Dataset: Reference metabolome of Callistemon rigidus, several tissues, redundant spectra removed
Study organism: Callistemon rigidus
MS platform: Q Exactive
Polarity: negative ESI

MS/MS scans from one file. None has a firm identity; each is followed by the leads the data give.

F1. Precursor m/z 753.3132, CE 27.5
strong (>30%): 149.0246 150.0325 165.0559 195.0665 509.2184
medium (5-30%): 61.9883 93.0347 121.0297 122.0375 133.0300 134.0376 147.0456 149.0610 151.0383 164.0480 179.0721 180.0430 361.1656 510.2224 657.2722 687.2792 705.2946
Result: [M-H]- of C40H50O14; a weak lead is COc1cc(C(O)C(CO)Oc2ccc(CC(CO)C(CO)Cc3ccc(OC(CO)C(O)c4ccc(O)c(OC)c4)c(OC)c3)cc2OC)ccc1O or something close to it. Class: Dibenzylbutane lignans.
Structure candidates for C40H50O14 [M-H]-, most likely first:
- COc1cc(C(O)C(CO)Oc2ccc(CC(CO)C(CO)Cc3ccc(OC(CO)C(O)c4ccc(O)c(OC)c4)c(OC)c3)cc2OC)ccc1O 29%
- COc1cc(CC(CO)C(CO)Cc2ccc(OC(CO)C(O)c3ccc(OC(CO)C(O)c4ccc(O)c(OC)c4)c(OC)c3)c(OC)c2)ccc1O (in silico) 5%
- not listed 66%
Assigned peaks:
- 93.0347 = C6H5O-
- 121.0297 = C7H5O2-
- 122.0375 = C7H6O2-•
- 133.0300 = C8H5O2-
- 147.0456 = C9H7O2-
- 149.0246 = C8H5O3-
- 149.0610 = C9H9O2-
- 150.0325 = C8H6O3-•
- 165.0559 = C9H9O3-
- 179.0721 = C10H11O3-
- 195.0665 = C10H11O4-
- 361.1656 = C20H25O6-
- 509.2184 = C29H33O8-
- 657.2722 = C38H41O10- (C2H8O4 lost)
- 705.2946 = C39H45O12- (CH4O2 lost)

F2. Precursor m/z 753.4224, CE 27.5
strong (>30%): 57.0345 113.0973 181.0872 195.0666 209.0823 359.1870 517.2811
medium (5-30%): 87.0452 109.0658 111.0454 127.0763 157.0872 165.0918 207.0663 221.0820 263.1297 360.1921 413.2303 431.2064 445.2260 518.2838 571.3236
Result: Fragments with one fitting formula: 157.0872 C8H13O3-, 127.0763 C7H11O2-, 113.0973 C7H13O-, 111.0454 C6H7O2-, 109.0658 C7H9O-, 87.0452 C4H7O2-, 57.0345 C3H5O-. No confident formula. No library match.

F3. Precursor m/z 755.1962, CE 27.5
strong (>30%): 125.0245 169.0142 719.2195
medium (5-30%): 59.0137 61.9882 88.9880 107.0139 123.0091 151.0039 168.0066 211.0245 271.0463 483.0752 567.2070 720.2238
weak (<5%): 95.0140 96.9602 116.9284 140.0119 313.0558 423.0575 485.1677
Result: Ion formula probably C34H40ClO17-.
Assigned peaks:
- 59.0137 = C2H3O2-
- 88.9880 = C2HO4-
- 95.0140 = C5H3O2-
- 125.0245 = C6H5O3-
- 169.0142 = C7H5O5-
- 211.0245 = C9H7O6-
- 271.0463 = C11H11O8-
- 423.0575 = C18H15O12-
- 483.0752 = C14H24ClO16-
- 485.1677 = C22H29O12-
- 567.2070 = C27H35O13- (C7H5ClO4 lost)
- 719.2195 = C34H39O17- (HCl lost)

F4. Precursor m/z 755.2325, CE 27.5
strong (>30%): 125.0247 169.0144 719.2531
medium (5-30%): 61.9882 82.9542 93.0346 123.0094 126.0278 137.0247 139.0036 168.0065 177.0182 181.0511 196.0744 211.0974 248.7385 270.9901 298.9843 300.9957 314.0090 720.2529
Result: Ion formula probably C35H44ClO16-.
Assigned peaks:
- 82.9542 = ClO3-
- 93.0346 = C6H5O-
- 125.0247 = C6H5O3-
- 137.0247 = C7H5O3-
- 168.0065 = C7H4O5-•
- 169.0144 = C7H5O5-
- 181.0511 = C9H9O4-
- 196.0744 = C10H12O4-•
- 211.0974 = C11H15O4-

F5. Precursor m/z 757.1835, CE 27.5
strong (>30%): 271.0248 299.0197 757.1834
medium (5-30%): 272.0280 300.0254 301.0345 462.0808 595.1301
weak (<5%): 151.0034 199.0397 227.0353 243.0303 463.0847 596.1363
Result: [M-H]- of C32H38O21; a weak lead is O=c1c(OC2OC(CO)C(O)C(O)C2OC2OCC(O)C(O)C2O)c(-c2ccc(O)c(O)c2)oc2cc(OC3OC(CO)C(O)C(O)C3O)cc(O)c12 or something close to it. Class: Flavonoids.
Assigned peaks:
- 462.0808 = C21H18O12-•
- 595.1301 = C26H27O16- (C6H10O5 lost)
- 757.1834 = precursor

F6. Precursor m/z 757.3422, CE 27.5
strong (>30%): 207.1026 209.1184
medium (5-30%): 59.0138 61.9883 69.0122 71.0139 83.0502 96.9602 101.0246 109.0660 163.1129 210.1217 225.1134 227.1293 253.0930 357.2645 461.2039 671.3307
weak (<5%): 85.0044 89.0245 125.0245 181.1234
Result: Ion formula probably C34H58ClO16-.
Assigned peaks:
- 59.0138 = C2H3O2-
- 71.0139 = C3H3O2-
- 83.0502 = C5H7O-
- 89.0245 = C3H5O3-
- 101.0246 = C4H5O3-
- 109.0660 = C7H9O-
- 125.0245 = C6H5O3-
- 163.1129 = C11H15O-
- 181.1234 = C11H17O2-
- 207.1026 = C12H15O3-
- 209.1184 = C12H17O3-
- 225.1134 = C12H17O4-
- 227.1293 = C12H19O4-
- 253.0930 = C9H17O8-
- 357.2645 = C20H37O5-
- 461.2039 = C21H33O11-
- 671.3307 = C33H51O14- (CH7ClO2 lost)

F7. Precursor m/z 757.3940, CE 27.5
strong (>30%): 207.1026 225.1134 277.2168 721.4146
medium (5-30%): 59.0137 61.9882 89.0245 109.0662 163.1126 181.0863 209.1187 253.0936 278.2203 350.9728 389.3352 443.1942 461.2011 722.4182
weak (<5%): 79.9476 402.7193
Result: Fragments with one fitting formula: 163.1126 C11H15O-, 109.0662 C7H9O-, 89.0245 C3H5O3-, 59.0137 C2H3O2-. No confident formula. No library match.

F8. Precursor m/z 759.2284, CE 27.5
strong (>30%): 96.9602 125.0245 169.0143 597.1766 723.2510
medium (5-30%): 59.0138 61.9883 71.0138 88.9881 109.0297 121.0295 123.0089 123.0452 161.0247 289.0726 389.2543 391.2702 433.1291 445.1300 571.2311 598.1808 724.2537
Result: Neutral losses: HCl to 723.2510, C6H10O5 to 597.1766. Fragments with one fitting formula: 125.0245 C6H5O3-, 123.0452 C7H7O2-, 109.0297 C6H5O2-, 71.0138 C3H3O2-, 59.0138 C2H3O2-. No confident formula. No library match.

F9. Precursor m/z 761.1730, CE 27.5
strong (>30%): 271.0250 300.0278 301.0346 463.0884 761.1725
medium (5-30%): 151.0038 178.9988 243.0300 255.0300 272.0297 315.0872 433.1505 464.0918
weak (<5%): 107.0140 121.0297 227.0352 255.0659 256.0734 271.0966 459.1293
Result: Likely formula C38H34O17 ([M-H]-, ion C38H33O17-).
Assigned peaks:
- 243.0300 = C13H7O5-
- 300.0278 = C15H8O7-•
- 315.0872 = C17H15O6-
- 433.1505 = C22H25O9-
- 459.1293 = C23H23O10-
- 463.0884 = C21H19O12-
- 761.1725 = precursor

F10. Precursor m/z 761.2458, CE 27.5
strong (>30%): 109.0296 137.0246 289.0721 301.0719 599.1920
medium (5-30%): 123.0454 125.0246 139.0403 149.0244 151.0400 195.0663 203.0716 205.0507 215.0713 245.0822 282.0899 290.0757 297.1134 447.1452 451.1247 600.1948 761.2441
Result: Ion formula probably C40H41O15-.
Assigned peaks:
- 109.0296 = C6H5O2-
- 123.0454 = C7H7O2-
- 125.0246 = C6H5O3-
- 137.0246 = C7H5O3-
- 139.0403 = C7H7O3-
- 149.0244 = C8H5O3-
- 151.0400 = C8H7O3-
- 195.0663 = C10H11O4-
- 203.0716 = C12H11O3-
- 205.0507 = C11H9O4-
- 215.0713 = C13H11O3-
- 245.0822 = C14H13O4-
- 289.0721 = C15H13O6-
- 297.1134 = C18H17O4-
- 301.0719 = C16H13O6-
- 447.1452 = C26H23O7-
- 451.1247 = C21H23O11-
- 599.1920 = C34H31O10- (C6H10O5 lost)
- 761.2441 = precursor

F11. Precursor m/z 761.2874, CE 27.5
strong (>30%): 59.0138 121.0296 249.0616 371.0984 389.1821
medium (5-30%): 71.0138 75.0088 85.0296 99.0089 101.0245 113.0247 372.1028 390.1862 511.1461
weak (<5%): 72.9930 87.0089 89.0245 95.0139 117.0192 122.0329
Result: Ion formula probably C34H49O19-.
Assigned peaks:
- 59.0138 = C2H3O2-
- 71.0138 = C3H3O2-
- 72.9930 = C2HO3-
- 75.0088 = C2H3O3-
- 85.0296 = C4H5O2-
- 87.0089 = C3H3O3-
- 89.0245 = C3H5O3-
- 95.0139 = C5H3O2-
- 99.0089 = C4H3O3-
- 101.0245 = C4H5O3-
- 113.0247 = C5H5O3-
- 121.0296 = C7H5O2-
- 249.0616 = C9H13O8-
- 371.0984 = C16H19O10-
- 389.1821 = C18H29O9-
- 511.1461 = C23H27O13-

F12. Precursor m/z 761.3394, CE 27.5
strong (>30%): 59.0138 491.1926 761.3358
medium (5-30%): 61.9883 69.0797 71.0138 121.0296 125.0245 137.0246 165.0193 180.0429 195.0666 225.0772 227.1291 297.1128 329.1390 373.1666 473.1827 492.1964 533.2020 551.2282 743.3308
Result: Ion formula probably C39H53O15-.
Assigned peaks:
- 59.0138 = C2H3O2-
- 71.0138 = C3H3O2-
- 121.0296 = C7H5O2-
- 125.0245 = C6H5O3-
- 137.0246 = C7H5O3-
- 165.0193 = C8H5O4-
- 180.0429 = C9H8O4-•
- 195.0666 = C10H11O4-
- 225.0772 = C11H13O5-
- 227.1291 = C12H19O4-
- 297.1128 = C18H17O4-
- 329.1390 = C19H21O5-
- 373.1666 = C21H25O6-
- 473.1827 = C25H29O9-
- 491.1926 = C25H31O10-
- 533.2020 = C27H33O11-
- 551.2282 = C31H35O9-
- 743.3308 = C39H51O14- (H2O lost)
- 761.3358 = precursor

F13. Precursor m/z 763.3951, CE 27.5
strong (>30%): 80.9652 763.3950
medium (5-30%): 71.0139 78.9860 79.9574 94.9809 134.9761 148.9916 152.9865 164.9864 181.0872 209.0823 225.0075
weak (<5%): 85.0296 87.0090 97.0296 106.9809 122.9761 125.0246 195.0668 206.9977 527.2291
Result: A weak lead: SQDG 28:3;O2, C37H64O14S, [M-H]-.
Assigned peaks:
- 71.0139 = C3H3O2-
- 78.9860 = CH3O2S-
- 80.9652 = HO3S-
- 87.0090 = C3H3O3-
- 94.9809 = CH3O3S-
- 106.9809 = C2H3O3S-
- 122.9761 = C2H3O4S-
- 134.9761 = C3H3O4S-
- 148.9916 = C4H5O4S-
- 152.9865 = C3H5O5S-
- 164.9864 = C4H5O5S-
- 181.0872 = C10H13O3-
- 195.0668 = C10H11O4-
- 209.0823 = C11H13O4-
- 225.0075 = C6H9O7S-
- 763.3950 = precursor

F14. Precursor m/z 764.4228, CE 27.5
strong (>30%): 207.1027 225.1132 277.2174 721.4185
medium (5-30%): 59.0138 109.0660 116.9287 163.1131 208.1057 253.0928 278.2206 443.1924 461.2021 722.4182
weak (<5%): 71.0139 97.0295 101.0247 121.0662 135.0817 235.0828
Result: Neutral losses: HNCO to 721.4185. Fragments with one fitting formula: 163.1131 C11H15O-, 109.0660 C7H9O-, 59.0138 C2H3O2-. No confident formula. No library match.

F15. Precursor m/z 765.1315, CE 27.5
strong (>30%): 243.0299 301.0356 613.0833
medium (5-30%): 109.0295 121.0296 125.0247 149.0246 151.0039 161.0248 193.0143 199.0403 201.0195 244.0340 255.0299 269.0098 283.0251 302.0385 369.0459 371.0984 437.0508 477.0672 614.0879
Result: Ion formula probably C36H29O19-.
Assigned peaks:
- 109.0295 = C6H5O2-
- 121.0296 = C7H5O2-
- 125.0247 = C6H5O3-
- 149.0246 = C8H5O3-
- 161.0248 = C9H5O3-
- 193.0143 = C9H5O5-
- 199.0403 = C12H7O3-
- 243.0299 = C13H7O5-
- 301.0356 = C15H9O7-
- 369.0459 = C15H13O11-
- 371.0984 = C16H19O10-
- 437.0508 = C22H13O10-
- 477.0672 = C21H17O13-
- 613.0833 = C28H21O16- (C8H8O3 lost)

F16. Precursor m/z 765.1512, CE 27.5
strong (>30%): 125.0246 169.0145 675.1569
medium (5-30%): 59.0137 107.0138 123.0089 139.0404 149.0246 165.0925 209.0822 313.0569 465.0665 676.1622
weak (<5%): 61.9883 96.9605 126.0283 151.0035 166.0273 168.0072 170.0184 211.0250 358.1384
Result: Likely formula C33H34O21 ([M-H]-, ion C33H33O21-).
Assigned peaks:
- 59.0137 = C2H3O2-
- 125.0246 = C6H5O3-
- 139.0404 = C7H7O3-
- 149.0246 = C8H5O3-
- 165.0925 = C10H13O2-
- 169.0145 = C7H5O5-
- 209.0822 = C11H13O4-
- 211.0250 = C9H7O6-
- 313.0569 = C13H13O9-
- 465.0665 = C20H17O13-
- 675.1569 = C31H31O17- (C2H2O4 lost)

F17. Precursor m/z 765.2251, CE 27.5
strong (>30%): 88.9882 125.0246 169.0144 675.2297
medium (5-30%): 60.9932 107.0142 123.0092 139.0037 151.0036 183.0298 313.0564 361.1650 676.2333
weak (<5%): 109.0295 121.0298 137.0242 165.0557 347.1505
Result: Ion formula probably C35H41O19-.
Assigned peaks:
- 60.9932 = CHO3-
- 88.9882 = C2HO4-
- 109.0295 = C6H5O2-
- 125.0246 = C6H5O3-
- 165.0557 = C9H9O3-
- 169.0144 = C7H5O5-
- 183.0298 = C8H7O5-
- 313.0564 = C13H13O9-
- 361.1650 = C20H25O6-
- 675.2297 = C33H39O15- (C2H2O4 lost)

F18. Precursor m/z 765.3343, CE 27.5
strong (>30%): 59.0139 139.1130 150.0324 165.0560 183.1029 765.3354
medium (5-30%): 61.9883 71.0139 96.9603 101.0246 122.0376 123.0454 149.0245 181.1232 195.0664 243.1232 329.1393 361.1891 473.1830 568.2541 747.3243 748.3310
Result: Ion formula probably C38H53O16-.
Assigned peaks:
- 59.0139 = C2H3O2-
- 71.0139 = C3H3O2-
- 101.0246 = C4H5O3-
- 122.0376 = C7H6O2-•
- 123.0454 = C7H7O2-
- 139.1130 = C9H15O-
- 149.0245 = C8H5O3-
- 150.0324 = C8H6O3-•
- 165.0560 = C9H9O3-
- 181.1232 = C11H17O2-
- 183.1029 = C10H15O3-
- 195.0664 = C10H11O4-
- 243.1232 = C12H19O5-
- 329.1393 = C19H21O5-
- 473.1830 = C25H29O9-
- 568.2541 = C28H40O12-•
- 747.3243 = C38H51O15- (H2O lost)
- 748.3310 = C38H52O15-•
- 765.3354 = precursor

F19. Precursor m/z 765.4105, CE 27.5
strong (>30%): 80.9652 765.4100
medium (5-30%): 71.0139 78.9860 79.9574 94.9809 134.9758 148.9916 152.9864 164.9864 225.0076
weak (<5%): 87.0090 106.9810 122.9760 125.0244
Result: Ion formula probably C37H65O14S-.
Assigned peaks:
- 71.0139 = C3H3O2-
- 78.9860 = CH3O2S-
- 80.9652 = HO3S-
- 94.9809 = CH3O3S-
- 122.9760 = C2H3O4S-
- 134.9758 = C3H3O4S-
- 148.9916 = C4H5O4S-
- 152.9864 = C3H5O5S-
- 164.9864 = C4H5O5S-
- 225.0076 = C6H9O7S-
- 765.4100 = precursor

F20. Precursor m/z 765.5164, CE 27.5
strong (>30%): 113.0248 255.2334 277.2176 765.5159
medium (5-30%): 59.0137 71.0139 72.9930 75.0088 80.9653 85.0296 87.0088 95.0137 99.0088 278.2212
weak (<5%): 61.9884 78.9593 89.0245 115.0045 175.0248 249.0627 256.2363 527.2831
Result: Fragments with one fitting formula: 113.0248 C5H5O3-, 99.0088 C4H3O3-, 95.0137 C5H3O2-, 87.0088 C3H3O3-, 85.0296 C4H5O2-, 75.0088 C2H3O3-, 72.9930 C2HO3-, 71.0139 C3H3O2-, 59.0137 C2H3O2-. Often a marker: 113.0248 (hexuronic acid or hexose fragment); isomers are possible. No confident formula. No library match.

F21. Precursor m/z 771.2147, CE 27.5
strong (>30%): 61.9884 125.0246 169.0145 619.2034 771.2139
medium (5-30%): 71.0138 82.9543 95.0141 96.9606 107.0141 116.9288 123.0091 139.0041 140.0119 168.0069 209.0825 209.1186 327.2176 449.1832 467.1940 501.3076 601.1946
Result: Ion formula probably C37H39O18-.
Assigned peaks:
- 71.0138 = C3H3O2-
- 95.0141 = C5H3O2-
- 125.0246 = C6H5O3-
- 169.0145 = C7H5O5-
- 209.0825 = C11H13O4-
- 209.1186 = C12H17O3-
- 449.1832 = C23H29O9-
- 467.1940 = C23H31O10-
- 601.1946 = C30H33O13- (C7H6O5 lost)
- 619.2034 = C30H35O14- (C7H4O4 lost)
- 771.2139 = precursor

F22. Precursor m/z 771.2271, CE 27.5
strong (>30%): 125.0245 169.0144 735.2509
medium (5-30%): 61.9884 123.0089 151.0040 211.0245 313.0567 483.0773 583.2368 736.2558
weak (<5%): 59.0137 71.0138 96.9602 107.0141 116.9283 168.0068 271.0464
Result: Neutral losses: HCl to 735.2509. Fragments with one fitting formula: 125.0245 C6H5O3-. No confident formula. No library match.
